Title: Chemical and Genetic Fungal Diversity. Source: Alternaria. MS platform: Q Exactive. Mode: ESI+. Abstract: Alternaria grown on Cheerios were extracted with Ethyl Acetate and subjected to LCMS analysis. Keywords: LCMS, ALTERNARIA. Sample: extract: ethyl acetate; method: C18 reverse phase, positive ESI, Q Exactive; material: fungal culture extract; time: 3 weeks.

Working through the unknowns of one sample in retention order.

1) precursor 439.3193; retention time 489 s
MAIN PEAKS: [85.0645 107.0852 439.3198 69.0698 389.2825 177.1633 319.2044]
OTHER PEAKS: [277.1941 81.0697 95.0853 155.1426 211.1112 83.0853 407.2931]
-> Tentative composition C29H43O3+. Confidence 0.81.
Peak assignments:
  439.3198 C29H43O3+ precursor
  407.2931 C28H39O2+ (loss of CH4O)
  389.2825 C28H37O+ (loss of CH6O2)
  277.1941 C21H25+ (loss of C8H18O3)
  211.1112 C15H15O+
  177.1633 C13H21+
  155.1426 C10H19O+
  107.0852 C8H11+
  95.0853 C7H11+
  85.0645 C5H9O+
  83.0853 C6H11+
  81.0697 C6H9+
  69.0698 C5H9+

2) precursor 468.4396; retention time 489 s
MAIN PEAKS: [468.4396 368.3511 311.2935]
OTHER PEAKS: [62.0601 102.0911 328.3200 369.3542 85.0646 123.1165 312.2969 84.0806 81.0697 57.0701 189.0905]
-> Likely CCCCCCCCCCCCCCCCCC(=O)OCCN1C(C)(C)CC(O)CC1(C)C or a close isomer (C29H57NO3, [M+H]+). Class: Fatty Acyls. Confidence 0.71.
Peak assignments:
  468.4396 C29H58NO3+ precursor
  368.3511 C23H46NO2+ (loss of C6H12O)
  328.3200 C20H42NO2+ (loss of C9H16O)
  311.2935 C20H39O2+ (loss of C9H19NO)
  123.1165 C9H15+
  102.0911 C5H12NO+
  85.0646 C5H9O+
  84.0806 C5H10N+
  81.0697 C6H9+
  62.0601 C2H8NO+
  57.0701 C4H9+
Candidates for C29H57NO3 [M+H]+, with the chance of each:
  CCCCCCCCCCCCCCCCCC(=O)OCCN1C(C)(C)CC(O)CC1(C)C (0.71)
  not listed (0.29)

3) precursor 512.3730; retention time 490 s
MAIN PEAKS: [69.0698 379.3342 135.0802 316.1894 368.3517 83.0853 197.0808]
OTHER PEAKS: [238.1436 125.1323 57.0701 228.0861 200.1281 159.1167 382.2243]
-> Tentative composition C32H50NO4+. This scan alone may not settle the call. Confidence 0.81.
Peak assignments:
  379.3342 C28H43+ (loss of C4H7NO4)
  316.1894 C19H26NO3+ (loss of C13H24O)
  238.1436 C13H20NO3+
  200.1281 C10H18NO3+
  197.0808 C10H13O4+
  159.1167 C12H15+
  135.0802 C9H11O+
  125.1323 C9H17+
  83.0853 C6H11+
  69.0698 C5H9+
  57.0701 C4H9+
Candidates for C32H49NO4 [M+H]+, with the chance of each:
  1-(ergostan-3beta-yl)-aspartate, CC(C)C(C)C=CC(C)C1CCC2C3=CC=C4CC(OC(=O)C(N)CC(=O)O)CCC4(C)C3CCC21C (0.18)
  not listed (0.82)
